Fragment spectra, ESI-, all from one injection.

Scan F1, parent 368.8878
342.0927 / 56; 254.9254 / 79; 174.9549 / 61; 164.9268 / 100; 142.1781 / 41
Likely inorganic or metal-containing ion. Estimated probability 0.65. The spectrum may be mixed. RT 3.7 min. CE 35.

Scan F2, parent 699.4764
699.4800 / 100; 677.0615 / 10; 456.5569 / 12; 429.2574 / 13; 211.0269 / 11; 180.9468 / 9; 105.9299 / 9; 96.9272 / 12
Ion formula probably C39H70O8P-. What was isolated is the M+2 isotope of that ion. RT 6.3 min. CE 35.

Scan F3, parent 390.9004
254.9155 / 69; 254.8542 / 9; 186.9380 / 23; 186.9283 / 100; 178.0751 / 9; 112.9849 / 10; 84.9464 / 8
Likely inorganic or metal-containing ion. Estimated probability 0.80. RT 4.0 min. CE 35.

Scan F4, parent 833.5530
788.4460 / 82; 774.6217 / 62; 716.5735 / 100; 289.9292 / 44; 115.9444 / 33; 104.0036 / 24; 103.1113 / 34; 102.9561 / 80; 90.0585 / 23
Ion formula probably C44H82O12P-. RT 7.5 min. CE 35.

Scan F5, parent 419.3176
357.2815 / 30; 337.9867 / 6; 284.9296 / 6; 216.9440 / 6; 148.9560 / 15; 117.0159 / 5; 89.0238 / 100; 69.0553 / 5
Tentative formulas, best first: C26H43O4-, score 0.63. Top candidate: [M-H]- of C26H44O4. Assuming C26H43O4-: fragments: 357.2815 C24H37O2-, 89.0238 C3H5O3-. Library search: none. RT 7.1 min. CE 35.

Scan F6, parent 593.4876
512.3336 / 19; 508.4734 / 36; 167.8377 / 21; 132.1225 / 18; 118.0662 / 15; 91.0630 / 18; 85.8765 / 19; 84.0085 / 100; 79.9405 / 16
No formula scored well. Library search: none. RT 6.8 min. CE 35.

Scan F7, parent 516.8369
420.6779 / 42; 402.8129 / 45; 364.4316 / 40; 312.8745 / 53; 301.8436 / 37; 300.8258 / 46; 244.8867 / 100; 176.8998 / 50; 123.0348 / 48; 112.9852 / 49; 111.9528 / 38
Likely inorganic or metal-containing ion. Estimated probability 0.65. The spectrum may be mixed. RT 4.6 min. CE 35.

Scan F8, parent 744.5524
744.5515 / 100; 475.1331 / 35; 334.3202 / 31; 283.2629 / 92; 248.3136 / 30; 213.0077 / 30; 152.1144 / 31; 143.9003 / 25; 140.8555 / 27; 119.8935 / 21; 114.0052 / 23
Ion formula probably C41H79NO8P-. RT 6.2 min. CE 35.

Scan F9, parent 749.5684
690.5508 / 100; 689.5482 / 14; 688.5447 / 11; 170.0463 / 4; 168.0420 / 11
Ion formula probably C40H80N2O8P-. What was isolated is the M+2 isotope of that ion. Estimated probability 0.54. RT 6.5 min. CE 35.

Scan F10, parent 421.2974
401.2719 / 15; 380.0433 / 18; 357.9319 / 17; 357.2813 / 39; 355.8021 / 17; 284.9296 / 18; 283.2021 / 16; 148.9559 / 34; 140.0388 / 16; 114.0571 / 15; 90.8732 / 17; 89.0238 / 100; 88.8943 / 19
Losses from the precursor: CH2O2 + H2O to 357.2813. No formula scored well. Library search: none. RT 6.0 min. CE 35.

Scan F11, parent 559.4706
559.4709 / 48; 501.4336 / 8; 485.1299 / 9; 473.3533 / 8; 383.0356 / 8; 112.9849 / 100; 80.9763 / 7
The ion is C36H63O4-. A better scan would help confirm this. Much of the strong signal is not assigned to this ion. The spectrum may be mixed. RT 4.0 min. CE 35.

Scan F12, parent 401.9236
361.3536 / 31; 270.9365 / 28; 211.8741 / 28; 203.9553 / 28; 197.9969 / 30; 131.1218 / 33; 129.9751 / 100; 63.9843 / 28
Likely inorganic or metal-containing ion. Estimated probability 0.65. RT 3.9 min. CE 35.

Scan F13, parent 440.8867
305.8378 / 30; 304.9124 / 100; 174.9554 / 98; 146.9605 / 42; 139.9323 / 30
Likely inorganic or metal-containing ion. Estimated probability 0.65. RT 5.0 min. CE 35.

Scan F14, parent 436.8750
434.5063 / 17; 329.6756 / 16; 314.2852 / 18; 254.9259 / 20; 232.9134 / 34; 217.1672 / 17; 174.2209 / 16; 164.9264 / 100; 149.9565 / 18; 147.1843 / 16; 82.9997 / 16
Likely inorganic or metal-containing ion. Estimated probability 0.65. RT 7.3 min. CE 35.

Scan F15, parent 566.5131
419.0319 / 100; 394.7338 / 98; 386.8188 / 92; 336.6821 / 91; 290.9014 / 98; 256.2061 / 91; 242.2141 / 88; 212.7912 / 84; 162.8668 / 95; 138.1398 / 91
Likely inorganic or metal-containing ion. Estimated probability 0.65. RT 7.7 min. CE 35.

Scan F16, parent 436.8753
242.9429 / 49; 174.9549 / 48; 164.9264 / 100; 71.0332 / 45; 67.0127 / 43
Likely inorganic or metal-containing ion. Estimated probability 0.65. RT 3.8 min. CE 35.

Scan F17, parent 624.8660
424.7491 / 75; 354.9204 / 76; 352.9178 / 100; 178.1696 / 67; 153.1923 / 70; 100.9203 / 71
Likely inorganic or metal-containing ion. Estimated probability 0.65. The spectrum may be mixed. RT 4.5 min. CE 35.

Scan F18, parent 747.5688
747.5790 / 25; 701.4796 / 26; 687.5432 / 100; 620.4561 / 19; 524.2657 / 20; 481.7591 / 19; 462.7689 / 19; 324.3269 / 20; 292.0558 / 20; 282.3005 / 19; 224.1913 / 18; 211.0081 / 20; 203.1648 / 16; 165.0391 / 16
Ion formula probably C45H79O8-. A better scan would help confirm this. Much of the strong signal is not assigned to this ion. The spectrum may be mixed. RT 7.4 min. CE 35.

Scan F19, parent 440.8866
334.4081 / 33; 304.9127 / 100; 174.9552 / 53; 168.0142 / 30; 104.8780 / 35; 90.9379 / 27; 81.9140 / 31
Likely inorganic or metal-containing ion. Estimated probability 0.65. The spectrum may be mixed. RT 3.9 min. CE 35.

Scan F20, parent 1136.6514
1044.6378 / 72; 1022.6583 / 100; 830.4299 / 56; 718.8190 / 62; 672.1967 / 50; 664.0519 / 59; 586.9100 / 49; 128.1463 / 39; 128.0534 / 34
Ion formula probably C54H99NNaO22-. Another ion of the same compound would help confirm this. Estimated probability 0.62. RT 6.1 min. CE 35.

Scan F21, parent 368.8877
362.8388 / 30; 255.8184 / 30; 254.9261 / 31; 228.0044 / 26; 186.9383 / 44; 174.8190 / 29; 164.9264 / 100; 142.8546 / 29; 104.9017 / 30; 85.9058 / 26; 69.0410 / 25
Likely inorganic or metal-containing ion. Estimated probability 0.65. The spectrum may be mixed. RT 4.2 min. CE 35.

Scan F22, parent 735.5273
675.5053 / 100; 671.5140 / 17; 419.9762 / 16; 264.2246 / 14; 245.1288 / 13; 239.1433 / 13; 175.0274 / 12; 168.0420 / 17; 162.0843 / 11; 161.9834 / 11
Losses from the precursor: C2H4O2 to 675.5053, CH2O2 + H2O to 671.5140. No formula scored well. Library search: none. RT 4.9 min. CE 35.

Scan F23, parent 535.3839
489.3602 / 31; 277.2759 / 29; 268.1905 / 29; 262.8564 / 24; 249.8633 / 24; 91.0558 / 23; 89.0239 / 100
No formula scored well. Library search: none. RT 6.3 min. CE 35.

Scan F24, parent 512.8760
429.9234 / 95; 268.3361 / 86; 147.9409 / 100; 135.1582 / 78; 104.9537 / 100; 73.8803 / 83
Likely inorganic or metal-containing ion. Estimated probability 0.65. RT 4.4 min. CE 35.

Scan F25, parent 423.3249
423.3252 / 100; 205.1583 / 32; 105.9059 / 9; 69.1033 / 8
Ion formula probably C29H43O2-. Likely class: Benzene and substituted derivatives. Estimated probability 0.59. RT 3.8 min. CE 35.
Peak formulas, by exact mass: 205.1583 C14H21O-; 423.3252 C29H43O2- precursor
Possible structures for C29H44O2 [M-H]- (probability): CC(C)(C)c1cc(Cc2cc(C(C)(C)C)cc(C(C)(C)C)c2O)c(O)c(C(C)(C)C)c1 15%; Antioxidant 702, CC(C)(C)c1cc(Cc2cc(C(C)(C)C)c(O)c(C(C)(C)C)c2)cc(C(C)(C)C)c1O 6%; CCCCCCCc1cc(C)cc(Cc2cc(C)cc(CCCCCCC)c2O)c1O 4%; CC(C)Cc1cc(Cc2cc(CC(C)C)cc(C(C)(C)C)c2O)c(O)c(C(C)(C)C)c1 4%; not listed 71%

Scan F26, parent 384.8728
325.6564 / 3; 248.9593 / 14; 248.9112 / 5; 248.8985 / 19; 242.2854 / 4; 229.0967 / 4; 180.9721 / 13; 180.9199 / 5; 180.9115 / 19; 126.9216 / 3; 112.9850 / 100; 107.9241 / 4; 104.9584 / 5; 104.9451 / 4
Likely inorganic or metal-containing ion. Estimated probability 0.80. The spectrum may be mixed. RT 6.2 min. CE 35.

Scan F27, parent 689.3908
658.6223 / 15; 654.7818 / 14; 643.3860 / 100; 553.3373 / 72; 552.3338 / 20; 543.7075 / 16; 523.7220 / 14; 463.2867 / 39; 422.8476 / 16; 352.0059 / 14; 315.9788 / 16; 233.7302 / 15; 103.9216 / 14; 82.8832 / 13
Losses from the precursor: CH2O2 to 643.3860. Tentative formulas, best first: C37H58N2O8P-, score 0.19; C33H57N2O13-, score 0.11. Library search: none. RT 7.3 min. CE 35.

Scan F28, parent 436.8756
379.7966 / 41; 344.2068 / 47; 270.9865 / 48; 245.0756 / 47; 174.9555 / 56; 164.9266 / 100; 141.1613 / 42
Likely inorganic or metal-containing ion. Estimated probability 0.65. RT 4.8 min. CE 35.

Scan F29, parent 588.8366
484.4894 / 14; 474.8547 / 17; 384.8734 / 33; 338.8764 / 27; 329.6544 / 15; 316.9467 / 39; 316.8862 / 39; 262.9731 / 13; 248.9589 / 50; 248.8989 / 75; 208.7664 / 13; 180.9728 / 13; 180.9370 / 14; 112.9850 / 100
Likely inorganic or metal-containing ion. Estimated probability 0.80. The spectrum may be mixed. RT 4.3 min. CE 35.

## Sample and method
Source: Homo sapiens
Acquired on: Obitrap ID-X Tribrid
Time: 2-10 days (fresh, pre-placement)
Decomposition stage: Fresh
Material: tibial bone
Clinical group: deceased body donor
Method: HILIC, negative ESI, metabolomics
Project: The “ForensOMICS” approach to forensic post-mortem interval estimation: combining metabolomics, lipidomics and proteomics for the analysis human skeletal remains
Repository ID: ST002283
